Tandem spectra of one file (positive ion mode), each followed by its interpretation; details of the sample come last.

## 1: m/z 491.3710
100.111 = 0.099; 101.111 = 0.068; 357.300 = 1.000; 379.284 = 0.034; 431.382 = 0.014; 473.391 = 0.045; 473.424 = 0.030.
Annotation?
Formula candidates: C30H51O5+ (score 0.09, explains 52%). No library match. Retention 4.9 min.

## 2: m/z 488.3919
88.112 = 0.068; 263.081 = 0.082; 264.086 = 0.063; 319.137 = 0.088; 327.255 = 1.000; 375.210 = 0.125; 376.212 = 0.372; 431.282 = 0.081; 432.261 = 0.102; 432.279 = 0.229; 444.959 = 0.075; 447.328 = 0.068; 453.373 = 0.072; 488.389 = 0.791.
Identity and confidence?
Small ions: 88.112 C5H14N+. Formula: undetermined. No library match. Retention 5.0 min.

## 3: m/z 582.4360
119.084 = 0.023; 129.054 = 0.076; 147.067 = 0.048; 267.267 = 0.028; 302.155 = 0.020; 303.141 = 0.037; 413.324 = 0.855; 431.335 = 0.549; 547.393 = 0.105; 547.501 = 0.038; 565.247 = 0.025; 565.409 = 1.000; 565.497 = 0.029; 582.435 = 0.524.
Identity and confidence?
Best ion formula, uncertain: C33H60NO7+. Retention 5.0 min.
Annotated peaks: 129.054 C6H9O3+; 413.324 C24H45O5+; 431.335 C24H47O6+; 565.409 C33H57O7+ (loss of NH3); 582.435 precursor

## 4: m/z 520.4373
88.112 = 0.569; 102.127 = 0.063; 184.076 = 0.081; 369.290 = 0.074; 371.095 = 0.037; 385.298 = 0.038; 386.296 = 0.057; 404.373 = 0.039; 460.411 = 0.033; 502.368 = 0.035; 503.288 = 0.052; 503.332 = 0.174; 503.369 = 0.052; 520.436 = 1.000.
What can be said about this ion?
Small ions: 102.127 C6H16N+, 88.112 C5H14N+. Formula: undetermined. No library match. Retention 5.2 min.

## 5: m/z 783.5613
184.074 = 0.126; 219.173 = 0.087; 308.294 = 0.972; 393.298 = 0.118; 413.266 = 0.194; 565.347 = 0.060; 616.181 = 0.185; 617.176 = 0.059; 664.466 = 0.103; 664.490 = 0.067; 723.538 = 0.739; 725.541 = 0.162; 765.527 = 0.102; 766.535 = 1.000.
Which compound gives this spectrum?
Mass differences fit NH3 to 766.535, C2H4O2 to 723.538. Formula: undetermined. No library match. Retention 5.3 min.

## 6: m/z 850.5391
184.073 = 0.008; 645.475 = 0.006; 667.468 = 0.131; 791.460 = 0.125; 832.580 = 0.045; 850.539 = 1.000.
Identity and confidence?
Likely formula C48H78NO8P ([M+Na]+, ion C48H78NNaO8P+). Class: Glycerophospholipids. Retention 5.4 min.
Annotated peaks: 791.460 C45H69NaO8P+ (loss of C3H9N); 850.539 precursor

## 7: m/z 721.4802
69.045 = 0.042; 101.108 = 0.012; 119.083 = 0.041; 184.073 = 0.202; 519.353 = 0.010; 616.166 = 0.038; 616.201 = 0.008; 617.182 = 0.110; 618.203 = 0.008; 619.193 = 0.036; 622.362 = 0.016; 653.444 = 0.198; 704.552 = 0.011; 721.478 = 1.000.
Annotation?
Small ions: 101.108 C5H13N2+, 69.045 C3H5N2+. Formula: undetermined. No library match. Retention 5.5 min.

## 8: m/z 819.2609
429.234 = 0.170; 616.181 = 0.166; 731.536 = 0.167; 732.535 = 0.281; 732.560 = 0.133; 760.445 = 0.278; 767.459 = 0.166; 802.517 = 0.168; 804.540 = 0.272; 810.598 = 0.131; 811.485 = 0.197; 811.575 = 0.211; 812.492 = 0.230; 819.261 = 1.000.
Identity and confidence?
Mass differences fit C8H13NO5 to 616.181. Formula: undetermined. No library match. Retention 5.6 min.

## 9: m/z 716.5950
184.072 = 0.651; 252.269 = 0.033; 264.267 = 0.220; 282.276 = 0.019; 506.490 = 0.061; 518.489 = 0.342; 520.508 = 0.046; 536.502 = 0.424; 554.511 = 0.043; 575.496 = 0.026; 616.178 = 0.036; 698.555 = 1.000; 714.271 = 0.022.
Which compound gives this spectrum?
Best ion formula, uncertain: C41H83NO6P+. Another ion of the same compound would help confirm this. Retention 6.0 min.

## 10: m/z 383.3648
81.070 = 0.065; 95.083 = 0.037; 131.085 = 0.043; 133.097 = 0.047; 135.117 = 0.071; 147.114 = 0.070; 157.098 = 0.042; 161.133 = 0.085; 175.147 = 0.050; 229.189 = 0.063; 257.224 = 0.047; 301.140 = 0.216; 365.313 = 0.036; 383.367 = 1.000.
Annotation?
Small ions: 161.133 C12H17+, 135.117 C10H15+, 133.097 C5H13N2O2+, 131.085 C10H11+, 81.070 C6H9+. Formula: undetermined. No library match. Retention 6.4 min.

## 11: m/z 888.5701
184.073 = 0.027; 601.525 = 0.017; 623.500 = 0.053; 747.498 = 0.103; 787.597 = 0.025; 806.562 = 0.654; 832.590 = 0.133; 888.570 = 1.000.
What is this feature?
Probably PS 42:5, C48H84NO10P, as [M+Na]+. Another ion of the same compound would help confirm this. Retention 6.5 min.
Annotated peaks: 806.562 C44H82NNaO8P+ (loss of C4H2O2); 888.570 precursor

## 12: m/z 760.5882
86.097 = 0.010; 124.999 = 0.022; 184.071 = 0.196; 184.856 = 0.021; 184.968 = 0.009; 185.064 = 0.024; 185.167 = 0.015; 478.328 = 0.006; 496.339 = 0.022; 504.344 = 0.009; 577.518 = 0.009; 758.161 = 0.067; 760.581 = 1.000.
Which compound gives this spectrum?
Best ion formula, uncertain: C42H83NO8P+. This scan alone may not settle the call. Retention 6.6 min.

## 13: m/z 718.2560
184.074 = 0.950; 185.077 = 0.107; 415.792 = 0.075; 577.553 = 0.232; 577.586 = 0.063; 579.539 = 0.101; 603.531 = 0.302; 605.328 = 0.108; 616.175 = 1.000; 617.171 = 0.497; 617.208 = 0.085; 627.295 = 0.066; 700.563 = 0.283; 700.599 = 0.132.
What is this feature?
Formula candidates: C31H44NO18+ (score 0.18, explains 47%). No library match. Retention 7.3 min.

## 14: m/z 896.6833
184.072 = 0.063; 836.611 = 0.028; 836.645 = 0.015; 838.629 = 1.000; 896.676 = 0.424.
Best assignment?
Best ion formula, uncertain: C49H95NNaO11+. Another ion of the same compound would help confirm this. Some main peaks are unassigned, so the spectrum may be mixed. Retention 7.5 min.

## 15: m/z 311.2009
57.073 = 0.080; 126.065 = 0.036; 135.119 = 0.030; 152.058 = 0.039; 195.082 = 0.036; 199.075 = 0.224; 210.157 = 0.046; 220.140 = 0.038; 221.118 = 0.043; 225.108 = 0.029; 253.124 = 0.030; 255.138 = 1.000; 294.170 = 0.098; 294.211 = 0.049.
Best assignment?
Mass differences fit C4H8 to 255.138. Formula candidates: C21H27O2+ (score 0.17, explains 31%). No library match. Retention 8.1 min.

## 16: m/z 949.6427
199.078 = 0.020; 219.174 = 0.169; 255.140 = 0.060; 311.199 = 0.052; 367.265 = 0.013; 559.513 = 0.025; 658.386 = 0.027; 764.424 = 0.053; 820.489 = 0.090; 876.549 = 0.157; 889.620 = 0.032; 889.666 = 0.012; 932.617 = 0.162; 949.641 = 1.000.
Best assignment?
Mass differences fit NH3 to 932.617, C2H4O2 to 889.620. Formula: undetermined. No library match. Retention 8.2 min.

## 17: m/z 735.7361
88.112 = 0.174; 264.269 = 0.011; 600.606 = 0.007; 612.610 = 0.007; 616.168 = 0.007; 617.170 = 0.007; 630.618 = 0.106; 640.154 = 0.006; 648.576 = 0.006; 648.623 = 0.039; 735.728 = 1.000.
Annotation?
Small ions: 88.112 C5H14N+. Formula candidates: C47H95N2O3+ (score 0.12, explains 34%). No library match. Retention 8.6 min.

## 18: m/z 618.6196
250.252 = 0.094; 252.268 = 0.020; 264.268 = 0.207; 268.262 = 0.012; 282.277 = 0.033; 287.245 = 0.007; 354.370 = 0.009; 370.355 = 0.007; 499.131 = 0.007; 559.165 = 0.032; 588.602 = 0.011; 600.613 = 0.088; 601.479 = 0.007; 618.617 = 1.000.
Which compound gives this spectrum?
Composition C41H80NO2+; not identified further. Class: Sphingolipids. This scan alone may not settle the call. Retention 8.8 min.
Annotated peaks: 250.252 C17H32N+; 252.268 C17H34N+; 264.268 C18H34N+; 282.277 C18H36NO+; 618.617 precursor

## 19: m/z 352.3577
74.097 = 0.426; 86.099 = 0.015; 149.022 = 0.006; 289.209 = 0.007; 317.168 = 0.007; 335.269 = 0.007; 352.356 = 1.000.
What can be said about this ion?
Small ions: 74.097 C4H12N+. Formula candidates: C23H46NO+ (score 0.79, explains 59%). Top candidate: [M+H]+ of C23H45NO. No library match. Retention 9.3 min.

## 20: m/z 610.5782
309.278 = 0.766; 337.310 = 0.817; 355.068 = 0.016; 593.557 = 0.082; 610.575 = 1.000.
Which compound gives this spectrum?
Best ion formula, uncertain: C38H76NO4+. Retention 9.5 min.
Annotated peaks: 309.278 C20H37O2+; 337.310 C22H41O2+; 610.575 precursor

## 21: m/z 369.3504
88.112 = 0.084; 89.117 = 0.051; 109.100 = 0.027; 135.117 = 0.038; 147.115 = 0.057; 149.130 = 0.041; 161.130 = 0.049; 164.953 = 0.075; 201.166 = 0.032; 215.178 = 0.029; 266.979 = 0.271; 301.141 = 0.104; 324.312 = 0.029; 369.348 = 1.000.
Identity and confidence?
Small ions: 135.117 C10H15+, 88.112 C5H14N+. Formula: undetermined. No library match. Retention 9.9 min.

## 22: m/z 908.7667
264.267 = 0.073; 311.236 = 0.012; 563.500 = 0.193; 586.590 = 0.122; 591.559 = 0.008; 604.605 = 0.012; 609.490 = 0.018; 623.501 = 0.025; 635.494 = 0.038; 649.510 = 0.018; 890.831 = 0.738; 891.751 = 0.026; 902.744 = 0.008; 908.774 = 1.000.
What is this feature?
Composition C58H102NO6+; not identified further. Retention 10.3 min.

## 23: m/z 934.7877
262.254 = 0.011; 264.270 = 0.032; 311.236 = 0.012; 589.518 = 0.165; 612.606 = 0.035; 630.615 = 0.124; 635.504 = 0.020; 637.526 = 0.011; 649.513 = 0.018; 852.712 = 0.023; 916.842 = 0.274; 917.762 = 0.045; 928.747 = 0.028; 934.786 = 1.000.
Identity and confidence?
Composition C60H104NO6+; not identified further. Class: Glycerolipids. Retention 10.3 min.
Annotated peaks: 264.270 C18H34N+; 311.236 C22H31O+; 589.518 C38H69O4+; 612.606 C42H78NO+; 630.615 C42H80NO2+; 635.504 C42H67O4+; 852.712 C54H94NO6+ (loss of C6H10); 917.762 C60H101O6+ (loss of NH3); 934.786 precursor

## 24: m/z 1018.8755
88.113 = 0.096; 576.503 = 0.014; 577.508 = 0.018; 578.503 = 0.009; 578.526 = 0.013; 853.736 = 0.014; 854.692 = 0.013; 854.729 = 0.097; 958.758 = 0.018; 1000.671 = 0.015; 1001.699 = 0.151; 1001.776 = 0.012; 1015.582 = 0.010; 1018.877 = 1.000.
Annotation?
Best ion formula, uncertain: C64H117NNaO6+. Another ion of the same compound would help confirm this. Retention 10.4 min.
Annotated peaks: 88.113 C5H14N+; 577.508 C36H67NO4+•; 854.729 C53H99NaO6+•; 1018.877 precursor

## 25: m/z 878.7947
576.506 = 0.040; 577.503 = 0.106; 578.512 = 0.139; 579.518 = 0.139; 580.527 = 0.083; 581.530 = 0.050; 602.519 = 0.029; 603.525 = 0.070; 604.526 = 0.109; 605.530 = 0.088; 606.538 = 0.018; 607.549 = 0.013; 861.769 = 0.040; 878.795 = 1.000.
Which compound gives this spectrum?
Best ion formula, uncertain: C55H106NO6+. The selected precursor is its M+2 isotope peak. Retention 10.5 min.

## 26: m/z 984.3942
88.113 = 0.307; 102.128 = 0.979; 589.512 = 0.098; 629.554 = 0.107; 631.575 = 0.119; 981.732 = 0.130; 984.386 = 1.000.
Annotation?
Small ions: 102.128 C6H16N+, 88.113 C5H14N+. Formula: undetermined. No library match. Retention 10.6 min.

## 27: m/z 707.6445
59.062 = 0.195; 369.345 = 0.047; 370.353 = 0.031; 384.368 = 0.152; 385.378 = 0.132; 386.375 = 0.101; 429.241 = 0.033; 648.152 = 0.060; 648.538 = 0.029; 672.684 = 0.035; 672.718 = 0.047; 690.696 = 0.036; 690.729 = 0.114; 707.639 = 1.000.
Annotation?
Best ion formula, uncertain: C47H83N2O2+. Another ion of the same compound would help confirm this. Retention 10.8 min.

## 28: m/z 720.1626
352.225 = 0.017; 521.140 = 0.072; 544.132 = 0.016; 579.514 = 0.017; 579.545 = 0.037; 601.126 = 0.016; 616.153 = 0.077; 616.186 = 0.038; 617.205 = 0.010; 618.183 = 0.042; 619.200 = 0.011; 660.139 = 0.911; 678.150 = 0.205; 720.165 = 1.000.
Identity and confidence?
Mass differences fit C2H2O to 678.150, C2H4O2 to 660.139. Formula: undetermined. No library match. Retention 11.5 min.

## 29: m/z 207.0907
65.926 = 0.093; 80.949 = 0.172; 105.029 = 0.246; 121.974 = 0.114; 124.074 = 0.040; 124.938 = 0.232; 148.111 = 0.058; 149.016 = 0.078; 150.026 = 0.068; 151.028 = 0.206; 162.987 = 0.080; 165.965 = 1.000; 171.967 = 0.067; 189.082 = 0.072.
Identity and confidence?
Reads as calcium adduct ion (CaC8H18NONa+). Retention 12.1 min.

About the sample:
Species: Mus musculus
Strain: C57BL/6
Material: plasma
Time: 16 weeks of age
Treatment: control diet
Data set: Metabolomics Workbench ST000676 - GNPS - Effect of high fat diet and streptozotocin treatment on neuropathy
